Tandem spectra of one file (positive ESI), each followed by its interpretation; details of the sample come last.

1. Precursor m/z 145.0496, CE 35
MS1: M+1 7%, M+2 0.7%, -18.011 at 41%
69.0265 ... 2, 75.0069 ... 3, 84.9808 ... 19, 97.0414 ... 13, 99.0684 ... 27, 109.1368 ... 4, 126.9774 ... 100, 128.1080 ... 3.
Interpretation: Best ion formula, uncertain: C6H9O4+. A better scan would help confirm this. Some main peaks are unassigned, so the spectrum may be mixed. RT 8.4 min.

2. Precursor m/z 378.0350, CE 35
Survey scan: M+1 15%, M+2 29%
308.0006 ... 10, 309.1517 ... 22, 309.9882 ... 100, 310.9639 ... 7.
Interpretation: Reads as inorganic or metal-containing ion. A better scan would help confirm this. RT 8.4 min.

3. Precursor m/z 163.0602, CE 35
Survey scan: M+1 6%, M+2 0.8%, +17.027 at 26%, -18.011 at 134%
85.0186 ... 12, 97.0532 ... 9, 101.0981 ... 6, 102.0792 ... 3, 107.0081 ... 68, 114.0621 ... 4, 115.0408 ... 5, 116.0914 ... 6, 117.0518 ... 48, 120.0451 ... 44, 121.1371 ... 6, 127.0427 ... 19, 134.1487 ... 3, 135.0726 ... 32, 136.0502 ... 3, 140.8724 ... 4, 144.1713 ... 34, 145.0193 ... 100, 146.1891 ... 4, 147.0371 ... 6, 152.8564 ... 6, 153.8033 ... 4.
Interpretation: Best ion formula, uncertain: C6H11O5+. This ion alone may not settle the call. Some main peaks are unassigned, so the spectrum may be mixed. RT 8.4 min.

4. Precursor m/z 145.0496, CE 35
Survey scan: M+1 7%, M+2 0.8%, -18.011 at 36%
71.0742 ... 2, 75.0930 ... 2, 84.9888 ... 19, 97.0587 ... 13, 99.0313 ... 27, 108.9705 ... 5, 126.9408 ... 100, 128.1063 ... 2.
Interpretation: Best ion formula, uncertain: C6H9O4+. A better scan would help confirm this. Some main peaks are unassigned, so the spectrum may be mixed. RT 8.5 min.

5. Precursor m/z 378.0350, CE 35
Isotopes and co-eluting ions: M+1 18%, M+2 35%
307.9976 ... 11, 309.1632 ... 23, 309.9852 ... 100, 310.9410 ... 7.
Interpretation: Reads as inorganic or metal-containing ion. RT 8.5 min.

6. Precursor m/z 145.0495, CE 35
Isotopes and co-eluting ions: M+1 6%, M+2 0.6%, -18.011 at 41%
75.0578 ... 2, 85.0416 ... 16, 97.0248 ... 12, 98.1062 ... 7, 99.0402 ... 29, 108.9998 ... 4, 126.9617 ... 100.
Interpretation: Best ion formula, uncertain: C6H9O4+. Some main peaks are unassigned, so the spectrum may be mixed. RT 8.5 min.

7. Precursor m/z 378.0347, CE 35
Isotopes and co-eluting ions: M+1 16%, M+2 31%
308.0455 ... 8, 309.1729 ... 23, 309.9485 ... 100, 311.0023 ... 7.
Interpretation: Reads as inorganic or metal-containing ion. A better scan would help confirm this. RT 8.5 min.

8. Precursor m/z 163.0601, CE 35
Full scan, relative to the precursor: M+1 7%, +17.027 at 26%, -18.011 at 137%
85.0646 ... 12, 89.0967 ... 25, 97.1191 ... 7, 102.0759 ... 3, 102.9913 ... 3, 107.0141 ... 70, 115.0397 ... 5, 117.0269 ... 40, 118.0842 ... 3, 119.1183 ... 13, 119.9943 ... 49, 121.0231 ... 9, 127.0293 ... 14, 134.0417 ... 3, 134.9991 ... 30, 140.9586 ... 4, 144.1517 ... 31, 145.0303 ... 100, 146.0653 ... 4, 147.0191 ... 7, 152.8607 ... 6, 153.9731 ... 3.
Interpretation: Best ion formula, uncertain: C6H11O5+. A better scan would help confirm this. Some main peaks are unassigned, so the spectrum may be mixed. RT 8.5 min.

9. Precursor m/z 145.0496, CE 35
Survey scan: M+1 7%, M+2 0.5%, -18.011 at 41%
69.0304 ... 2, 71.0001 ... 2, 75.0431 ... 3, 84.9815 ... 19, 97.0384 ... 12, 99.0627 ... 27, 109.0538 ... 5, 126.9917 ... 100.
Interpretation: Best ion formula, uncertain: C6H9O4+. A better scan would help confirm this. Some main peaks are unassigned, so the spectrum may be mixed. RT 8.5 min.

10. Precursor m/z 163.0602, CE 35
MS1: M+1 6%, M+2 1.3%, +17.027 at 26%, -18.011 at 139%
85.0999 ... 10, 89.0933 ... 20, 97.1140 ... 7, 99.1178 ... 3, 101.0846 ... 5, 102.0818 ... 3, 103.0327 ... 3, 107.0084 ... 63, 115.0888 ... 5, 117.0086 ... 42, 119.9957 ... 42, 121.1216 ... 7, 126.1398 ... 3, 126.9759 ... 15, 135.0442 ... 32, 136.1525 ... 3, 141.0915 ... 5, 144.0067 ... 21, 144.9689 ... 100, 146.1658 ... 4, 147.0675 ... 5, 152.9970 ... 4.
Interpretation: Best ion formula, uncertain: C6H11O5+. A better scan would help confirm this. Some main peaks are unassigned, so the spectrum may be mixed. RT 8.5 min.

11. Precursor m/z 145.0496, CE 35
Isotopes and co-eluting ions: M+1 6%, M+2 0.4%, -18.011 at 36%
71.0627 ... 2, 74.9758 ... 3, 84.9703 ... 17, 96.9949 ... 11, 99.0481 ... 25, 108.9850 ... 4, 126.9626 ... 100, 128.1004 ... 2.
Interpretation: Best ion formula, uncertain: C6H9O4+. A better scan would help confirm this. Some main peaks are unassigned, so the spectrum may be mixed. RT 8.6 min.

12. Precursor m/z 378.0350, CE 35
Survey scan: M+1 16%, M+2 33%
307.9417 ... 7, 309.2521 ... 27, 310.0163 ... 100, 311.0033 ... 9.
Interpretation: Reads as inorganic or metal-containing ion. A better scan would help confirm this. RT 8.6 min.

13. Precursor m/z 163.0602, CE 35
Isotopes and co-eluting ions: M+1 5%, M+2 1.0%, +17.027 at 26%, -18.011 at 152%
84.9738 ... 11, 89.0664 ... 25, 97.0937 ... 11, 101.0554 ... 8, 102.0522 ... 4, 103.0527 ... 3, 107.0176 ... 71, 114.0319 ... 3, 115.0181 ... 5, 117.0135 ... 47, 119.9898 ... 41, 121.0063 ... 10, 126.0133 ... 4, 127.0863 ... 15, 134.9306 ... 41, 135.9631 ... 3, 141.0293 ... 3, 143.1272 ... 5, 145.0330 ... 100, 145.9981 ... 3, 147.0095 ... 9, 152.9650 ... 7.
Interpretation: Best ion formula, uncertain: C6H11O5+. A better scan would help confirm this. Some main peaks are unassigned, so the spectrum may be mixed. RT 8.6 min.

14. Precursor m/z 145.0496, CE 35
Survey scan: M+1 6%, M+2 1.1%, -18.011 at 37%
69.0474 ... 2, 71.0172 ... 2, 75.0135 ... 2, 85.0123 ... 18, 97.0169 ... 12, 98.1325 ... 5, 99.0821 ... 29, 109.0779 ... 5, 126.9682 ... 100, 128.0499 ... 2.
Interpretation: Best ion formula, uncertain: C6H9O4+. A better scan would help confirm this. Some main peaks are unassigned, so the spectrum may be mixed. RT 8.6 min.

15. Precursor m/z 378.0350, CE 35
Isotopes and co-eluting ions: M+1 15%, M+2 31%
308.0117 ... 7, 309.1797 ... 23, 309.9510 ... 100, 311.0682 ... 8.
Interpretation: Reads as inorganic or metal-containing ion. A better scan would help confirm this. RT 8.6 min.

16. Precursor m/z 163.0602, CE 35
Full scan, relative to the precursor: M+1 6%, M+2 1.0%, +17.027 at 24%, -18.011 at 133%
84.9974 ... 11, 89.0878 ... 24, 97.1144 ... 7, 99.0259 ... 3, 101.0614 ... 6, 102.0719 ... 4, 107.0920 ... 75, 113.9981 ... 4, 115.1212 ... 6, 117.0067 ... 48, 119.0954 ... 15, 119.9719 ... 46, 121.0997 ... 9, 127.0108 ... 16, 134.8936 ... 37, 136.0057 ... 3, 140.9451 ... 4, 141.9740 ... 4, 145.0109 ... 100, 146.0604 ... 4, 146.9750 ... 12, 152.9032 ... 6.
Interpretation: Best ion formula, uncertain: C6H11O5+. A better scan would help confirm this. Some main peaks are unassigned, so the spectrum may be mixed. RT 8.6 min.

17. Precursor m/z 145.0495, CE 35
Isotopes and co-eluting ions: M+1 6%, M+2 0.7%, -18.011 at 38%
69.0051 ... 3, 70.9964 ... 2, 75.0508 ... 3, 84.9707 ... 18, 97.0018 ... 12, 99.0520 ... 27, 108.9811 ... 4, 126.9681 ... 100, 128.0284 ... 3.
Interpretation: Best ion formula, uncertain: C6H9O4+. A better scan would help confirm this. Some main peaks are unassigned, so the spectrum may be mixed. RT 8.6 min.

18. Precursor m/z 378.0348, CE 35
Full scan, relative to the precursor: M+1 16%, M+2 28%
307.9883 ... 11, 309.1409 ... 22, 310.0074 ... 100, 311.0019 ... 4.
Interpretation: Reads as inorganic or metal-containing ion. A better scan would help confirm this. RT 8.6 min.

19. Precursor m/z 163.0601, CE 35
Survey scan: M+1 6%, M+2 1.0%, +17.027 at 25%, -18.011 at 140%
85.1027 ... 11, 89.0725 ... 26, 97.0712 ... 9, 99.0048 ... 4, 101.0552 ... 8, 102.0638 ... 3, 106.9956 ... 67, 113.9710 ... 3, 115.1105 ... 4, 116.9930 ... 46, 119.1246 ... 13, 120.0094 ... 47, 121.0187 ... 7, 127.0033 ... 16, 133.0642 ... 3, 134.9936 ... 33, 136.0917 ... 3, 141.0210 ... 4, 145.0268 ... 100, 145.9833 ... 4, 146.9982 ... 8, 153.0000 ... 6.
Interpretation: Best ion formula, uncertain: C6H11O5+. A better scan would help confirm this. Some main peaks are unassigned, so the spectrum may be mixed. RT 8.6 min.

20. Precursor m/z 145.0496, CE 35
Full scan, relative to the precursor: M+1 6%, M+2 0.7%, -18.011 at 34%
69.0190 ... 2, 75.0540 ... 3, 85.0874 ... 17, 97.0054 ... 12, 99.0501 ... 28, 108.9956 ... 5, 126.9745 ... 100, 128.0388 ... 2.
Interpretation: Best ion formula, uncertain: C6H9O4+. A better scan would help confirm this. Some main peaks are unassigned, so the spectrum may be mixed. RT 8.7 min.

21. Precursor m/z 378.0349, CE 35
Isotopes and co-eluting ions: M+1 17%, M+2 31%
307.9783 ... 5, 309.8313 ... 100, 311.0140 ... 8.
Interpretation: Reads as inorganic or metal-containing ion. A better scan would help confirm this. RT 8.7 min.

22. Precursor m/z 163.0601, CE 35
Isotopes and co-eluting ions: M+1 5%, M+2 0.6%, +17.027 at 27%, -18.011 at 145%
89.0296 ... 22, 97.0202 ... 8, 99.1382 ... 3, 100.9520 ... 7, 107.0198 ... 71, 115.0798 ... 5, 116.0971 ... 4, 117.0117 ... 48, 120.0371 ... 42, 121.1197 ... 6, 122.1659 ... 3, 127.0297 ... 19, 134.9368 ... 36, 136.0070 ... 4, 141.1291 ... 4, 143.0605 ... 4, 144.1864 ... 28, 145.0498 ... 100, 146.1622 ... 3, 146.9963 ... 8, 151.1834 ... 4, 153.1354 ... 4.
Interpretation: Best ion formula, uncertain: C6H11O5+. Some main peaks are unassigned, so the spectrum may be mixed. RT 8.7 min.

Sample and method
Listed for the study as a whole: Jatropha curcas, blank sample
Acquired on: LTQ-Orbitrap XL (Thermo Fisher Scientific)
Sample: isolate: KDRI2022_SE15_JC0003; dev stage: stage 3; tissue: fruit; organism: Jatropha curcas
Dataset: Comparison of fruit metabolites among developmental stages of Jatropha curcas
